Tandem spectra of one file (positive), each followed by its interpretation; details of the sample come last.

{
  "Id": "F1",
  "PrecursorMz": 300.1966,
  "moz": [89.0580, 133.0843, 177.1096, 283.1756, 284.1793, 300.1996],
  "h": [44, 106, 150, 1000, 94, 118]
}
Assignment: Best ion formula, uncertain: C19H26NO2+. Much of the strong signal is not assigned to this ion. Observed at 124 s.

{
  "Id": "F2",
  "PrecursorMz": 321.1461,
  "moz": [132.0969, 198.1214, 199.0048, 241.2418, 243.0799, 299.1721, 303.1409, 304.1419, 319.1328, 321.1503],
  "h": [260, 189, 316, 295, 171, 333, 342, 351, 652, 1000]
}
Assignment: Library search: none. Candidate ion formulas, none certain: C21H21O3+ (score 0.17, explains 50%). Observed at 125 s.

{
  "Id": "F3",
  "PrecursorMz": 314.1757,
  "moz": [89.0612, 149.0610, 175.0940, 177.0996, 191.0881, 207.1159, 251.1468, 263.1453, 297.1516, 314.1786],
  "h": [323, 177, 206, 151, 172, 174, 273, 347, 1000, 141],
  "ion": ["", "C9H9O2+", "", "", "", "C16H15+", "", "", "C19H21O3+ (NH3 lost)", ""]
}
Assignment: Best ion formula, uncertain: C19H24NO3+. Observed at 126 s.

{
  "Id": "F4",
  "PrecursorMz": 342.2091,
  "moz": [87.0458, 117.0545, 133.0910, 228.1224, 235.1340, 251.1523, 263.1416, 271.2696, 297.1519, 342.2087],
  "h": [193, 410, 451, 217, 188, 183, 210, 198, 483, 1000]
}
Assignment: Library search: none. No confident formula. Neutral losses: C2H7N to 297.1519. By mass alone: 87.0458 C4H7O2+. Observed at 126 s.

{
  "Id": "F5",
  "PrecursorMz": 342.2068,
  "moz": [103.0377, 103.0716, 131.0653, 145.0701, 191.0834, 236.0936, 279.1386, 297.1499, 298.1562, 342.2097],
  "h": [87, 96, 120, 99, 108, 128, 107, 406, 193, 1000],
  "ion": ["C4H7O3+", "", "", "", "", "", "C19H19O2+ (C2H9NO lost)", "C19H21O3+ (C2H7N lost)", "", "C21H28NO3+ (precursor)"]
}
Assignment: Best ion formula, uncertain: C21H28NO3+. Observed at 131 s.

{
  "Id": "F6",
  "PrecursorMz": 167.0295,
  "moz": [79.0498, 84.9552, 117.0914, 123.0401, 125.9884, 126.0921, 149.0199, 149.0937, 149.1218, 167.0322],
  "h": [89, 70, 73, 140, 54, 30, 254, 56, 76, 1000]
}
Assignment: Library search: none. No confident formula. Neutral losses: H2O to 149.0199, CO2 to 123.0401. Observed at 132 s.

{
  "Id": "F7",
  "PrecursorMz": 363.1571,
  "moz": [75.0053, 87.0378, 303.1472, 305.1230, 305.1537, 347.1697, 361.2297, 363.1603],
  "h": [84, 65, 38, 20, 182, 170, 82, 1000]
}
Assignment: Best ion formula, uncertain: C21H24NaO4+. This ion alone may not settle the call. Observed at 132 s.

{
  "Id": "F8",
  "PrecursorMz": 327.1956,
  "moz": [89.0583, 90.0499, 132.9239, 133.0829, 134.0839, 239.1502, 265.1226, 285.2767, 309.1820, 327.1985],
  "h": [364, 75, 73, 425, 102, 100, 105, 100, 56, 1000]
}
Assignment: Best ion formula, uncertain: C18H31O3S+. This scan alone may not settle the call. Observed at 134 s.

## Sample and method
Sample origin: Homo sapiens
MS platform: maXis
Preparation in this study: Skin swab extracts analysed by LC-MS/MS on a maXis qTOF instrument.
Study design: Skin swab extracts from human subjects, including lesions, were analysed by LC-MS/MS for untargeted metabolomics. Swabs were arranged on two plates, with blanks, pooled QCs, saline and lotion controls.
Material: skin swab extract
Study: skin swabs
MassIVE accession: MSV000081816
